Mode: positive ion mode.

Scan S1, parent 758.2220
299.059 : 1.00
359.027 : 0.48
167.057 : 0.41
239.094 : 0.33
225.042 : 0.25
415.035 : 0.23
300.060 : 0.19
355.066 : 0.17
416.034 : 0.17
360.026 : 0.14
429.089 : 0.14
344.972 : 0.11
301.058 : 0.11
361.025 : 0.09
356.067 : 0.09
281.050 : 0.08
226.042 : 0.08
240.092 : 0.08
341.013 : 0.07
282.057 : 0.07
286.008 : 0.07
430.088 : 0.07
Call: Likely siloxane background ion. RT = 11.6 min

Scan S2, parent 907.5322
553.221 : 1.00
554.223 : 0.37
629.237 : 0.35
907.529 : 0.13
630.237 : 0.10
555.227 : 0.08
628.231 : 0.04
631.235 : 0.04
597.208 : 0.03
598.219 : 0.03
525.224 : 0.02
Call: Ion formula probably C55H72N4NaO6+. RT = 11.4 min.
Possible structures for C55H72N4O6 [M+Na]+ (probability): Pheophytin-b, C=Cc1c(C)c2cc3nc(c4c5[nH]c(cc6nc(cc1[nH]2)C(C=O)=C6CC)c(C)c5C(=O)C4C(=O)OC)C(CCC(=O)OCC=C(C)CCCC(C)CCCC(C)CCCC(C)C)C3C 0.13 | other 0.87

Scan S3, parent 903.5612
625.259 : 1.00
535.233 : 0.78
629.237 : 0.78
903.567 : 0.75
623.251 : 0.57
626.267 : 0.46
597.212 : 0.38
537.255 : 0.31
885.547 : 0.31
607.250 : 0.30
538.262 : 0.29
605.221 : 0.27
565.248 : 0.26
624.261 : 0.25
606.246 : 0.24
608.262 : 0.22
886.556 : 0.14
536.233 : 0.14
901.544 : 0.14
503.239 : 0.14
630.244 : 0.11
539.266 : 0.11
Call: Ion formula probably C55H75N4O7+. This scan alone may not settle the call. RT = 12.1 min

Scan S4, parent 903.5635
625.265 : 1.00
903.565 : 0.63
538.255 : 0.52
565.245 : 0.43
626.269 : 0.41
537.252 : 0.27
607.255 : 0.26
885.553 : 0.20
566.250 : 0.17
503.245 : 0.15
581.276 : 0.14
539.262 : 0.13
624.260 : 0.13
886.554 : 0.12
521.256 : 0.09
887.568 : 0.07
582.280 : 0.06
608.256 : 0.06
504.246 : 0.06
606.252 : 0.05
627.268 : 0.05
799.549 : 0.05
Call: C55H75N4O7+; most likely C55H74N4O7 as [M+H]+. No structure assigned. Likely class: Tetrapyrroles and derivatives. This scan alone may not settle the call. RT = 12.1 min.
Possible structures for C55H74N4O7 [M+H]+ (probability): C=Cc1c(C)c2cc3nc(c4c5nc(cc6[nH]c(cc1[nH]2)c(C)c6CC)C(C)=C5C(=O)OC4(O)C(=O)OC)C(CCC(=O)OCC=C(C)CCCC(C)CCCC(C)CCCC(C)C)C3C 0.38 | other 0.62

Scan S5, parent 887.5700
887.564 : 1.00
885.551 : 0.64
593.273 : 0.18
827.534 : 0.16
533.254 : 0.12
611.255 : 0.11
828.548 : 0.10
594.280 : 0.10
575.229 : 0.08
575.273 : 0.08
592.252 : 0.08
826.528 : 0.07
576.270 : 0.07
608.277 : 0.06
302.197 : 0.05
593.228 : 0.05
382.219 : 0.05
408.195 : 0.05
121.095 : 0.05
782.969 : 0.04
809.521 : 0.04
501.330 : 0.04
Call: Ion formula probably C55H75N4O6+. This scan alone may not settle the call. RT = 11.2 min

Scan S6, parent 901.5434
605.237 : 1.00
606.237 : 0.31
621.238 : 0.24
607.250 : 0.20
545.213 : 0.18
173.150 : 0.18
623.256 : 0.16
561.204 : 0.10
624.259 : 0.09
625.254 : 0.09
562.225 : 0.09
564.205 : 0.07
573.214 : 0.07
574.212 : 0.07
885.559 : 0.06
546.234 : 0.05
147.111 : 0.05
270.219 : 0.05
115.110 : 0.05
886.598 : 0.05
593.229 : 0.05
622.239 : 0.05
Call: C55H73N4O7+; most likely C55H72N4O7 as [M+H]+. No structure assigned. This scan alone may not settle the call. RT = 11.2 min.
Possible structures for C55H72N4O7 [M+H]+ (probability): C=Cc1c(C)c2cc3nc(c4c5[nH]c(cc6nc(cc1[nH]2)C(C=O)=C6CC)c(C)c5C(=O)C4(O)C(=O)OC)C(CCC(=O)OCC=C(C)CCCC(C)CCCC(C)CCCC(C)C)C3C 0.20 | other 0.80

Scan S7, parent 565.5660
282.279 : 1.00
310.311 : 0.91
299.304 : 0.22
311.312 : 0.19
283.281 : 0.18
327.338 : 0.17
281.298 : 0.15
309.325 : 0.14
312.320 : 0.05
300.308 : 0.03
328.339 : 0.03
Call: Fragment formulas: 310.311 C20H40NO+, 282.279 C18H36NO+. Likely N-[2-(hexadecanoylamino)ethyl]octadecanamide, CCCCCCCCCCCCCCCCCC(=O)NCCNC(=O)CCCCCCCCCCCCCCC or a close isomer (C36H72N2O2, [M+H]+). Likely class: Fatty Acyls. RT = 11.5 min.
Possible structures for C36H72N2O2 [M+H]+ (probability): N-[2-(hexadecanoylamino)ethyl]octadecanamide, CCCCCCCCCCCCCCCCCC(=O)NCCNC(=O)CCCCCCCCCCCCCCC 0.73 | other 0.27

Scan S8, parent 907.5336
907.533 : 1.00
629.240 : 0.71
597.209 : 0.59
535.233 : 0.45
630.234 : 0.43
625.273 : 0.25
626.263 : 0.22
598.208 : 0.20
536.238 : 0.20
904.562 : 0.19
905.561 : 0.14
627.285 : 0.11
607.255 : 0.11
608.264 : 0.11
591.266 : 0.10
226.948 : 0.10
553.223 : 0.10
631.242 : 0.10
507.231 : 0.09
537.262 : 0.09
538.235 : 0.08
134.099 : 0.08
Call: Ion formula probably C55H72N4NaO6+. RT = 12.0 min.
Possible structures for C55H72N4O6 [M+Na]+ (probability): C=CC1=C(C)C2=NC1=CC1=NC(=C(CC)C1=CO)C=c1[nH]c3c(c1C)C(=O)C(C(=O)OC)C=3C1=NC(=C2)C(C)C1CCC(=O)OCC=C(C)CCCC(C)CCCC(C)CCCC(C)C 0.12 | CCC1=C(C)C2=NC1=CC1=NC3=C(C4=NC(=CC5=NC(=C2)C(C(C)=O)=C5C)C(C)C4CCC(=O)OCC=C(C)CCCC(C)CCCC(C)CCCC(C)C)C(C(=O)OC)C(=O)C3=C1C (in silico) 0.05 | C=CC1=C2C=C3N=C(C=c4[nH]c5c(c4C)C(=O)C(C(=O)OC)C=5C4=NC(=CC(=N2)C1=CO)C(C)C4CCC(=O)OCC=C(C)CCCC(C)CCCC(C)CCCC(C)C)C(CC)=C3C 0.05 | other 0.78

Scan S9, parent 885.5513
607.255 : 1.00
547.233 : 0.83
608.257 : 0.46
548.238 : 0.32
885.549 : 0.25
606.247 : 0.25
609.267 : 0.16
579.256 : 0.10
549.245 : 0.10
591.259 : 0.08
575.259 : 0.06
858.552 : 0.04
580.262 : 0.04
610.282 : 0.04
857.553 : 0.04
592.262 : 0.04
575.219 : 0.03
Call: C55H73N4O6+; most likely C55H72N4O6 as [M+H]+. No structure assigned. RT = 11.4 min.
Possible structures for C55H72N4O6 [M+H]+ (probability): C=CC1=C(C)C2=NC1=CC1=NC(=C(CC)C1=CO)C=c1[nH]c3c(c1C)C(=O)C(C(=O)OC)C=3C1=NC(=C2)C(C)C1CCC(=O)OCC=C(C)CCCC(C)CCCC(C)CCCC(C)C 0.30 | C=CC1=C(C)C2=NC1=CC1=NC(=CC3=NC4=C(C5=NC(=C2)C(C)C5CCC(=O)OCC=C(C)CCCC(C)CCCC(C)CCCC(C)C)C(O)(C(=O)OC)C(=O)C4=C3C)C(CC)=C1C 0.07 | C=CC1=C2C=C3N=C(C=c4[nH]c5c(c4C)C(=O)C(C(=O)OC)C=5C4=NC(=CC(=N2)C1=CO)C(C)C4CCC(=O)OCC=C(C)CCCC(C)CCCC(C)CCCC(C)C)C(CC)=C3C 0.04 | other 0.59

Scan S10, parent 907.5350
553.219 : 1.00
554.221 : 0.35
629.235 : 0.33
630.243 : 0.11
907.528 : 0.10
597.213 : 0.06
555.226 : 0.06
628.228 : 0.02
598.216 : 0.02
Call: Peaks explained: 629.235 C35H34N4NaO6+, 597.213 C34H30N4NaO5+, 553.219 C33H30N4NaO3+. Ion formula probably C55H72N4NaO6+. RT = 11.4 min.
Possible structures for C55H72N4O6 [M+Na]+ (probability): Pheophytin-b, C=Cc1c(C)c2cc3nc(c4c5[nH]c(cc6nc(cc1[nH]2)C(C=O)=C6CC)c(C)c5C(=O)C4C(=O)OC)C(CCC(=O)OCC=C(C)CCCC(C)CCCC(C)CCCC(C)C)C3C 0.13 | other 0.87

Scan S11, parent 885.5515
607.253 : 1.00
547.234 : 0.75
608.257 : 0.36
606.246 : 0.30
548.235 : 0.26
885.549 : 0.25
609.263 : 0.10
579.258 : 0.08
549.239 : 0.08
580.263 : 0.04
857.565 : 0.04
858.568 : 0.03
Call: C55H73N4O6+; most likely C55H72N4O6 as [M+H]+. No structure assigned. RT = 11.4 min.
Possible structures for C55H72N4O6 [M+H]+ (probability): C=CC1=C(C)C2=NC1=CC1=NC(=C(CC)C1=CO)C=c1[nH]c3c(c1C)C(=O)C(C(=O)OC)C=3C1=NC(=C2)C(C)C1CCC(=O)OCC=C(C)CCCC(C)CCCC(C)CCCC(C)C 0.30 | C=CC1=C(C)C2=NC1=CC1=NC(=CC3=NC4=C(C5=NC(=C2)C(C)C5CCC(=O)OCC=C(C)CCCC(C)CCCC(C)CCCC(C)C)C(O)(C(=O)OC)C(=O)C4=C3C)C(CC)=C1C 0.07 | C=CC1=C2C=C3N=C(C=c4[nH]c5c(c4C)C(=O)C(C(=O)OC)C=5C4=NC(=CC(=N2)C1=CO)C(C)C4CCC(=O)OCC=C(C)CCCC(C)CCCC(C)CCCC(C)C)C(CC)=C3C 0.04 | other 0.59

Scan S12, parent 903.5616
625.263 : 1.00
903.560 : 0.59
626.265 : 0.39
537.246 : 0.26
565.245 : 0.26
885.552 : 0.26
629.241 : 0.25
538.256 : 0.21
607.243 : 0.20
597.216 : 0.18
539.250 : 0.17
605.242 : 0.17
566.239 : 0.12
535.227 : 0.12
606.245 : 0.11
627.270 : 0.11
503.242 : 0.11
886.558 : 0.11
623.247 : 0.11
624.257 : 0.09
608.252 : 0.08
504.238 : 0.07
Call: C55H75N4O7+; most likely C55H74N4O7 as [M+H]+. No structure assigned. Likely class: Tetrapyrroles and derivatives. This scan alone may not settle the call. RT = 12.1 min.
Possible structures for C55H74N4O7 [M+H]+ (probability): C=Cc1c(C)c2cc3nc(c4c5nc(cc6[nH]c(cc1[nH]2)c(C)c6CC)C(C)=C5C(=O)OC4(O)C(=O)OC)C(CCC(=O)OCC=C(C)CCCC(C)CCCC(C)CCCC(C)C)C3C 0.38 | other 0.62

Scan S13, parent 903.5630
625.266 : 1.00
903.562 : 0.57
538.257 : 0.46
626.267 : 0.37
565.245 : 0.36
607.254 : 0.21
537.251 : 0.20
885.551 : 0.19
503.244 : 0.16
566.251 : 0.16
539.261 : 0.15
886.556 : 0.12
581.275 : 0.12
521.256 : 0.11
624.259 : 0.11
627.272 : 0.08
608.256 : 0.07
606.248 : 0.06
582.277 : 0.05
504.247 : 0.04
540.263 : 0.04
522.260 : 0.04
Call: Ion formula probably C55H75N4O7+. This spectrum alone may not be enough to confirm it. RT = 12.2 min

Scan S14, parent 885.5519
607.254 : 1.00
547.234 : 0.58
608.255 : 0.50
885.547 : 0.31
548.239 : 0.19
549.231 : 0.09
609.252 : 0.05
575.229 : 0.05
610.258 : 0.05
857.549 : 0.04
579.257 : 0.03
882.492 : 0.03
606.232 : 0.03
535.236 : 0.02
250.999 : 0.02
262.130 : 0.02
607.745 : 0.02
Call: C55H73N4O6+; most likely C55H72N4O6 as [M+H]+. No structure assigned. RT = 12.0 min.
Possible structures for C55H72N4O6 [M+H]+ (probability): C=CC1=C(C)C2=NC1=CC1=NC(=C(CC)C1=CO)C=c1[nH]c3c(c1C)C(=O)C(C(=O)OC)C=3C1=NC(=C2)C(C)C1CCC(=O)OCC=C(C)CCCC(C)CCCC(C)CCCC(C)C 0.30 | C=CC1=C(C)C2=NC1=CC1=NC(=CC3=NC4=C(C5=NC(=C2)C(C)C5CCC(=O)OCC=C(C)CCCC(C)CCCC(C)CCCC(C)C)C(O)(C(=O)OC)C(=O)C4=C3C)C(CC)=C1C 0.07 | C=CC1=C2C=C3N=C(C=c4[nH]c5c(c4C)C(=O)C(C(=O)OC)C=5C4=NC(=CC(=N2)C1=CO)C(C)C4CCC(=O)OCC=C(C)CCCC(C)CCCC(C)CCCC(C)C)C(CC)=C3C 0.04 | other 0.59

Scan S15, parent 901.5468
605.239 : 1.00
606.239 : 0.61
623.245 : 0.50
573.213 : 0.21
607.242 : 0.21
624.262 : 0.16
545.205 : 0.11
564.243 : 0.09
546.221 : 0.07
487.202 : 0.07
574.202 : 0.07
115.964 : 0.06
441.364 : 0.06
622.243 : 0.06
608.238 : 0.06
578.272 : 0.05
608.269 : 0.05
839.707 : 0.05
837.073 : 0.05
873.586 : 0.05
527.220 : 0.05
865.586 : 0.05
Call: C55H73N4O7+; most likely C55H72N4O7 as [M+H]+. No structure assigned. RT = 11.7 min

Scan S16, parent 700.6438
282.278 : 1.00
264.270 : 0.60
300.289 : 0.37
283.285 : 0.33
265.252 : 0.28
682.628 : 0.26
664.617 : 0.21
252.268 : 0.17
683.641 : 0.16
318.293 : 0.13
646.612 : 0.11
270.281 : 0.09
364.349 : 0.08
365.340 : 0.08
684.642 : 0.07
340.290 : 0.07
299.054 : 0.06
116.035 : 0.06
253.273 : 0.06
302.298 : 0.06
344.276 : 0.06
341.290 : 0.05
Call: C42H86NO6+; most likely C42H85NO6 as [M+H]+. No structure assigned. RT = 11.5 min

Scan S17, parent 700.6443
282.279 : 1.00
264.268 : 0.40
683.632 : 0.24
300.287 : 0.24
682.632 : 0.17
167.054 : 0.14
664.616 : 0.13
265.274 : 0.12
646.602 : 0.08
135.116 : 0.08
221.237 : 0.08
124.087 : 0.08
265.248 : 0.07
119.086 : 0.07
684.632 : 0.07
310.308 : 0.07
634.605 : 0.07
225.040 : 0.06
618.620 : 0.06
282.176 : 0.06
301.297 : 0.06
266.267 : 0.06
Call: Peaks explained: 682.632 C42H84NO5+, 282.279 C18H36NO+, 264.268 C18H34N+, 119.086 C9H11+. C42H86NO6+; most likely C42H85NO6 as [M+H]+. No structure assigned. Likely class: Sphingolipids. RT = 11.5 min

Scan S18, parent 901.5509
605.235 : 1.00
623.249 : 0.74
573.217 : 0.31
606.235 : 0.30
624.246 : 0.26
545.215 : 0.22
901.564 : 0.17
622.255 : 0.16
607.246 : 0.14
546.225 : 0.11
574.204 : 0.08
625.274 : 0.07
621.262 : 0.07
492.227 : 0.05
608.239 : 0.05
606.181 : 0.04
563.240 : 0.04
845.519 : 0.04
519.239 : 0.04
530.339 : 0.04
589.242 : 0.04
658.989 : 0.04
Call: Ion formula probably C55H73N4O7+. Likely class: Tetrapyrroles and derivatives. RT = 11.8 min

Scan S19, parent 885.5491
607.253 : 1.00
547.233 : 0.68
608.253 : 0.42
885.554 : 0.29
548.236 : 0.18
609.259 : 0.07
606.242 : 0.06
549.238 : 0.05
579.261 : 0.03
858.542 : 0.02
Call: C55H73N4O6+; most likely C55H72N4O6 as [M+H]+. No structure assigned. RT = 12.0 min.
Possible structures for C55H72N4O6 [M+H]+ (probability): C=CC1=C(C)C2=NC1=CC1=NC(=C(CC)C1=CO)C=c1[nH]c3c(c1C)C(=O)C(C(=O)OC)C=3C1=NC(=C2)C(C)C1CCC(=O)OCC=C(C)CCCC(C)CCCC(C)CCCC(C)C 0.30 | C=CC1=C(C)C2=NC1=CC1=NC(=CC3=NC4=C(C5=NC(=C2)C(C)C5CCC(=O)OCC=C(C)CCCC(C)CCCC(C)CCCC(C)C)C(O)(C(=O)OC)C(=O)C4=C3C)C(CC)=C1C 0.07 | C=CC1=C2C=C3N=C(C=c4[nH]c5c(c4C)C(=O)C(C(=O)OC)C=5C4=NC(=CC(=N2)C1=CO)C(C)C4CCC(=O)OCC=C(C)CCCC(C)CCCC(C)CCCC(C)C)C(CC)=C3C 0.04 | other 0.59

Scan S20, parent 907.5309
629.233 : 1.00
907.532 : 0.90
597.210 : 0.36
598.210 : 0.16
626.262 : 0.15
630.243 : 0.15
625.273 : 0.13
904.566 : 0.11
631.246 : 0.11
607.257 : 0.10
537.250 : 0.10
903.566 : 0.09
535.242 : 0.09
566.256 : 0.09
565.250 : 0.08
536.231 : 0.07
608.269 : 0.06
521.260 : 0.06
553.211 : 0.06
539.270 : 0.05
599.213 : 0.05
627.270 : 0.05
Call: Ion formula probably C55H72N4NaO6+. This scan alone may not settle the call. RT = 12.1 min

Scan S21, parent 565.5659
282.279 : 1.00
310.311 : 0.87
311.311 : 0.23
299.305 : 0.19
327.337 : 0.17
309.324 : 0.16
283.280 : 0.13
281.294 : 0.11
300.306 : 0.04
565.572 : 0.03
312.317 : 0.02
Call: Likely N-[2-(hexadecanoylamino)ethyl]octadecanamide, CCCCCCCCCCCCCCCCCC(=O)NCCNC(=O)CCCCCCCCCCCCCCC or a close isomer (C36H72N2O2, [M+H]+). RT = 11.5 min.
Possible structures for C36H72N2O2 [M+H]+ (probability): N-[2-(hexadecanoylamino)ethyl]octadecanamide, CCCCCCCCCCCCCCCCCC(=O)NCCNC(=O)CCCCCCCCCCCCCCC 0.73 | other 0.27

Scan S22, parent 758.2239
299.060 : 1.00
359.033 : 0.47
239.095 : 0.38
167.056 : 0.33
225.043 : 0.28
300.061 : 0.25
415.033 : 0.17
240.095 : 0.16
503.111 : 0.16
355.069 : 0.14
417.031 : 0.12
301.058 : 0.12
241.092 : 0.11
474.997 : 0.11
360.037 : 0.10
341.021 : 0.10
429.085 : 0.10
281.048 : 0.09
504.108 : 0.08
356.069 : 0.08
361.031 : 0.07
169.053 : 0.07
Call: Likely siloxane background ion. RT = 11.6 min

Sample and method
Organism or sample type: Atta texana
MS platform: maXis
Sample metadata: method: C18 reversed phase LC, maXis Q-TOF, ESI positive; material: fungus garden; setting: fungus garden layer C; extract: dichloromethane-methanol (2:1)
Study: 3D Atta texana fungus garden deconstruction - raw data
